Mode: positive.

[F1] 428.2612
107.0847;37 <C8H11+>
153.0877;37 <C7H14NaO2+>
171.0988;311 <C7H16NaO3+>
214.1046;922 <C8H17NNaO4+>
222.1461;318 <C11H21NNaO2+>
237.1459;131 <C12H22NaO3+>
396.2336;197 <C19H35NNaO6+ (loss of CH4O)>
428.2603;1000 <precursor>
Annotation: Likely formula C20H39NO7 ([M+Na]+, ion C20H39NNaO7+). Estimated probability 0.78. Retention time: 1038 s.

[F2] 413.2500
111.0410;51 <C4H8NaO2+>
127.0360;99 <C4H8NaO3+>
149.0226;41 <C8H5O3+>
173.0780;279 <C6H14NaO4+>
255.1560;1000 <C12H24NaO4+>
413.2497;702 <precursor>
Annotation: Tentative composition C20H38NaO7+. Estimated probability 0.58. Retention time: 1039 s.

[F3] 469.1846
69.0696;131 <C5H9+>
149.0231;1000 <C8H5O3+>
150.0264;83
217.0856;394 <C13H13O3+>
218.0890;50
235.0962;83 <C13H15O4+>
383.1121;76 <C21H19O7+ (loss of C5H10O)>
401.1226;64 <C21H21O8+ (loss of C5H8)>
Annotation: Tentative composition C26H29O8+. Estimated probability 0.58. Retention time: 1042 s.

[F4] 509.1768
69.0695;8 <C5H9+>
89.9986;9
128.0495;7
149.0231;46 <C8H5O3+>
167.0342;9 <C8H7O4+>
171.0052;54
225.1883;7
235.0961;24 <C13H15O4+>
253.1068;18 <C13H17O5+>
257.0786;39 <C13H14NaO4+>
304.1879;8
321.1684;17 <C18H25O5+>
322.1668;8
324.9782;11
391.1752;8 <C21H27O7+>
396.2346;124
397.2382;19
404.9904;43
423.0026;8
423.1028;55 <C21H20NaO8+ (loss of C5H10O)>
497.1780;9
509.1768;1000 <precursor>
Annotation: Tentative composition C26H30NaO9+. Estimated probability 0.51. Retention time: 1042 s.

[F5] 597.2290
69.0693;7 <C5H9+>
149.0232;21 <C8H5O3+>
167.0336;12 <C8H7O4+>
193.0494;19 <C10H9O4+>
217.0855;33 <C13H13O3+>
235.0951;6
253.1064;38 <C13H17O5+>
254.1084;7
255.0860;15 <C12H15O6+>
277.0677;38 <C12H14NaO6+>
321.1693;84 <C18H25O5+>
322.1736;15
323.1483;50 <C17H23O6+>
324.1517;9
345.1301;48 <C17H22NaO6+>
346.1316;6
509.1778;13
511.1564;175 <C25H28NaO10+ (loss of C5H10O)>
512.1599;49
513.1602;10
539.1837;7
597.2296;1000 <precursor>
Annotation: Likely formula C30H38O11 ([M+Na]+, ion C30H38NaO11+). Another ion of the same compound would help confirm this. Estimated probability 0.81. Retention time: 1044 s.

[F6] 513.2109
69.0696;165 <C5H9+>
149.0232;1000 <C8H5O3+>
150.0265;75
193.0494;928 <C10H9O4+>
194.0527;85
199.0752;99 <C13H11O2+>
217.0857;587 <C13H13O3+>
218.0891;71
235.0965;43 <C13H15O4+>
253.1070;32
261.1120;103 <C15H17O4+>
341.0653;459 <C18H13O7+>
342.0688;88
359.0759;500 <C18H15O8+>
360.0794;82
383.1136;38
401.1233;36
427.1384;260 <C23H23O8+ (loss of C5H10O)>
428.1418;66
Annotation: Tentative composition C28H33O9+. Estimated probability 0.56. Retention time: 1045 s.

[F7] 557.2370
69.0696;91 <C5H9+>
149.0232;1000 <C8H5O3+>
150.0266;54
189.0545;116 <C11H9O3+>
193.0493;280 <C10H9O4+>
199.0752;115 <C13H11O2+>
207.0650;52 <C11H11O4+>
217.0857;371 <C13H13O3+>
218.0891;36
235.0959;31
253.1069;57 <C13H17O5+>
255.0861;96 <C12H15O6+>
261.1119;41 <C15H17O4+>
341.0653;132 <C18H13O7+>
383.1118;40 <C21H19O7+>
385.0912;43 <C20H17O8+>
401.1226;33
427.1379;35
Annotation: Tentative composition C30H37O10+. Estimated probability 0.57. Retention time: 1046 s.

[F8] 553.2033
69.0695;15 <C5H9+>
77.1065;13
147.1171;14 <C11H15+>
149.0224;31 <C8H5O3+>
193.0490;51 <C10H9O4+>
208.1301;22
214.1035;16
219.1378;12 <C14H19O2+>
253.1071;21 <C13H17O5+>
256.3184;12
264.2062;12
279.1221;75 <C15H19O5+>
314.9008;14
321.1690;14 <C18H25O5+>
330.2352;13
382.2180;52
467.1295;122 <C23H24NaO9+ (loss of C5H10O)>
513.6246;13
553.2031;1000 <precursor>
Annotation: Tentative composition C28H34NaO10+. Estimated probability 0.73. Retention time: 1046 s.

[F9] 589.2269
69.0695;93 <C5H9+>
149.0230;1000 <C8H5O3+>
167.0335;65 <C8H7O4+>
193.0490;76 <C10H9O4+>
199.0749;38
214.1043;108
215.1077;38
217.0854;360 <C13H13O3+>
227.0518;39
235.0961;115 <C13H15O4+>
253.1065;208 <C13H17O5+>
269.0650;186 <C12H13O7+>
321.1697;140 <C18H25O5+>
337.1275;69 <C17H21O7+>
383.1110;203 <C21H19O7+>
396.2321;46
397.2350;102
398.2415;31
401.1217;157 <C21H21O8+>
427.1377;56 <C23H23O8+>
Annotation: Likely formula C30H36O12 ([M+H]+, ion C30H37O12+). Estimated probability 0.80. Retention time: 1047 s.

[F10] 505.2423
69.0695;304 <C5H9+>
87.0801;39
99.0072;56 <C4H3O3+>
117.0179;42 <C4H5O4+>
149.0230;902 <C8H5O3+>
150.0262;60
167.0335;396 <C8H7O4+>
185.0440;40 <C8H9O5+>
185.0804;70 <C9H13O4+>
217.0854;696 <C13H13O3+>
218.0888;79
235.0960;345 <C13H15O4+>
236.0992;35
253.1065;1000 <C13H17O5+>
254.1099;120
303.1583;55 <C18H23O4+>
321.1689;342 <C18H25O5+>
322.1720;61
Annotation: Tentative composition C27H37O9+. Estimated probability 0.64. Retention time: 1048 s.

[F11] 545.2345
69.0696;21 <C5H9+>
149.0231;51 <C8H5O3+>
167.0335;39 <C8H7O4+>
217.0856;58 <C13H13O3+>
225.0730;80 <C9H14NaO5+>
235.0965;15
253.1068;137 <C13H17O5+>
254.1099;18
257.0785;13
321.1694;286 <C18H25O5+>
322.1726;55
361.1618;110 <C18H26NaO6+>
362.1650;20
373.0894;36 <C17H18NaO8+>
459.1620;442 <C22H28NaO9+ (loss of C5H10O)>
460.1655;106
545.2349;1000 <precursor>
Annotation: Likely formula C27H38O10 ([M+Na]+, ion C27H38NaO10+). Estimated probability 0.88. Retention time: 1049 s.

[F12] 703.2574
99.0069;90 <C4H3O3+>
149.0232;1000 <C8H5O3+>
157.0482;139
189.0544;304 <C11H9O3+>
193.0496;331 <C10H9O4+>
207.0652;269 <C11H11O4+>
217.0865;157
225.0719;101
255.0842;697 <C10H16NaO6+>
257.0779;96 <C13H14NaO4+>
295.1170;252 <C15H19O6+>
341.0630;89 <C16H14NaO7+>
353.1545;122
373.0896;288 <C17H18NaO8+>
373.1590;107 <C28H21O+>
391.1344;114 <C18H24NaO8+>
391.1717;97 <C19H28NaO7+>
403.1725;89 <C20H28NaO7+>
471.1633;231
489.1734;664
587.1703;202 <C27H32NaO13+>
703.2558;153 <precursor>
Annotation: Likely formula C33H44O15 ([M+Na]+, ion C33H44NaO15+). Estimated probability 0.75. Retention time: 1053 s.

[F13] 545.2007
69.0696;111 <C5H9+>
149.0231;1000 <C8H5O3+>
167.0335;47 <C8H7O4+>
207.0286;395 <C10H7O5+>
217.0859;253 <C13H13O3+>
235.0970;107 <C13H15O4+>
253.1070;261 <C13H17O5+>
293.1030;95
321.1693;117 <C18H25O5+>
383.1114;207 <C21H19O7+>
401.1219;130 <C21H21O8+>
Annotation: Tentative composition C28H33O11+. Estimated probability 0.51. Retention time: 1058 s.

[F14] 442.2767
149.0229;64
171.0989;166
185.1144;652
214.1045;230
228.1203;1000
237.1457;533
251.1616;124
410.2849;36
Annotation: Tentative formulas, best first: C21H41NNaO7+ (76% of fragment height). Retention time: 1065 s.

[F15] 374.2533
73.0646;1000 <C4H9O+>
89.0596;77 <C4H9O2+>
107.0699;49 <C4H11O3+>
109.1006;31
131.1059;60 <C7H15O2+>
136.1114;41 <C9H14N+>
137.0964;89 <C9H13O+>
154.1218;68 <C9H16NO+>
168.1376;63 <C10H18NO+>
180.1012;51 <C10H14NO2+>
186.7858;32
200.1629;47
224.1277;79
238.1427;32
256.1538;248 <C13H22NO4+>
284.1854;335 <C15H26NO4+ (loss of C4H10O2)>
Annotation: Likely formula C19H35NO6 ([M+H]+, ion C19H36NO6+). Estimated probability 0.83. Retention time: 1068 s.

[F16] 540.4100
54.0767;41
57.0332;1000 <C3H5O+>
59.0489;252 <C3H7O+>
73.9231;62
74.9525;33
75.0435;76 <C3H7O2+>
79.9530;40
81.0696;198 <C6H9+>
97.0643;103 <C6H9O+>
99.0800;327 <C6H11O+>
101.0954;68 <C6H13O+>
115.0750;642 <C6H11O2+>
117.0904;134 <C6H13O2+>
148.0294;39
149.0222;111 <C8H5O3+>
157.1221;834 <C9H17O2+>
157.9671;34
159.8533;34
312.2324;37
456.0361;43
Annotation: Likely formula C27H54O9 ([M+NH4]+, ion C27H58NO9+). Likely class: Organooxygen compounds. Estimated probability 0.90. Retention time: 1069 s.
Structure candidates for C27H54O9 [M+NH4]+, most likely first: C=CCOCC(C)OCC(C)OCC(C)OCC(C)OCC(C)OCC(C)OCC(C)OCC(C)O (in silico), p=0.19; C=CCOC(C)COC(C)COC(C)COC(C)COC(C)COC(C)COC(C)COC(C)CO (in silico), p=0.03; not listed, p=0.78

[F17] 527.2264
69.0696;82 <C5H9+>
149.0231;1000 <C8H5O3+>
167.0335;39
189.0543;235 <C11H9O3+>
199.0752;32
207.0649;118 <C11H11O4+>
217.0855;341 <C13H13O3+>
235.0960;66 <C13H15O4+>
253.1067;162 <C13H17O5+>
383.1119;104 <C21H19O7+>
401.1227;79 <C21H21O8+>
Annotation: Tentative composition C29H35O9+. Estimated probability 0.64. Retention time: 1079 s.

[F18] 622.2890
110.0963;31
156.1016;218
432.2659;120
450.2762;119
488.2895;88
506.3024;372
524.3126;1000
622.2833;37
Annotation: Mass differences fit H3PO4 to 524.3126. Low-mass fragments fit 156.1016 C8H14NO2+. Tentative formulas, best first: C33H46NNaO7P+ (94% of fragment height). Retention time: 1084 s.

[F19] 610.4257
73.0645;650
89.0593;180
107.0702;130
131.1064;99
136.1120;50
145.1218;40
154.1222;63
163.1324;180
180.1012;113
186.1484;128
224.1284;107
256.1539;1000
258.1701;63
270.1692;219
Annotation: Low-mass fragments fit 163.1324 C8H19O3+, 154.1222 C9H16NO+, 131.1064 C7H15O2+, 107.0702 C4H11O3+, 89.0593 C4H9O2+, 73.0645 C4H9O+. Possible markers: 89.0593 (polyethylene glycol unit). Retention time: 1085 s.

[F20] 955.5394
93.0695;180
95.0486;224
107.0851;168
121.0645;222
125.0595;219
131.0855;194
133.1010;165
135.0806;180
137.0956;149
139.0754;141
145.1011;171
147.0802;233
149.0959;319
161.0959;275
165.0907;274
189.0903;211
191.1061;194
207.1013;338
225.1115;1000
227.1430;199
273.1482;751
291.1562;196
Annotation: Low-mass fragments fit 165.0907 C10H13O2+, 149.0959 C10H13O+, 145.1011 C11H13+, 139.0754 C8H11O2+, 137.0956 C9H13O+, 135.0806 C9H11O+, 133.1010 C10H13+, 131.0855 C10H11+, 125.0595 C7H9O2+, 121.0645 C8H9O+, 107.0851 C8H11+, 95.0486 C6H7O+, 93.0695 C7H9+. Retention time: 1087 s.

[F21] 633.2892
59.0489;51 <C3H7O+>
69.0695;59 <C5H9+>
149.0231;1000 <C8H5O3+>
167.0332;31
189.0542;261 <C11H9O3+>
207.0649;219 <C11H11O4+>
217.0856;181 <C13H13O3+>
235.0960;72 <C13H15O4+>
253.1065;52 <C13H17O5+>
275.1277;63 <C16H19O4+>
293.1381;50 <C16H21O5+>
351.1803;64 <C19H27O6+>
355.0796;44 <C19H15O7+>
373.0904;50 <C19H17O8+>
383.1117;179 <C21H19O7+>
385.1276;35
401.1218;132 <C21H21O8+>
441.1537;140 <C24H25O8+>
Annotation: Tentative composition C33H45O12+. Estimated probability 0.58. Retention time: 1092 s.

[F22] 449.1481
69.0697;61 <C5H9+>
83.0488;127 <C5H7O+>
147.1168;116 <C11H15+>
149.0232;312 <C8H5O3+>
151.0156;40
163.0158;40 <C5H8O4P+>
167.0336;39
189.0548;54 <C11H9O3+>
207.0651;121 <C11H11O4+>
217.0870;35
235.0955;50 <C13H15O4+>
253.1073;56 <C13H17O5+>
260.9918;314 <C5H11O8P2+>
293.1389;43
337.0233;1000 <C11H15O8P2+>
393.0853;359 <C15H23O8P2+ (loss of C4H8)>
449.1524;48 <precursor>
Annotation: Tentative composition C19H31O8P2+. Estimated probability 0.72. Retention time: 1094 s.
Structure candidates for C19H30O8P2 [M+H]+, most likely first: CC(C)(C)c1ccc(OP2(=O)OCC3(COP(=O)(O)OC3)CO2)c(C(C)(C)C)c1, p=0.51; not listed, p=0.49

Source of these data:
Instrument: Q Exactive
Sample metadata: run type: blank
Study: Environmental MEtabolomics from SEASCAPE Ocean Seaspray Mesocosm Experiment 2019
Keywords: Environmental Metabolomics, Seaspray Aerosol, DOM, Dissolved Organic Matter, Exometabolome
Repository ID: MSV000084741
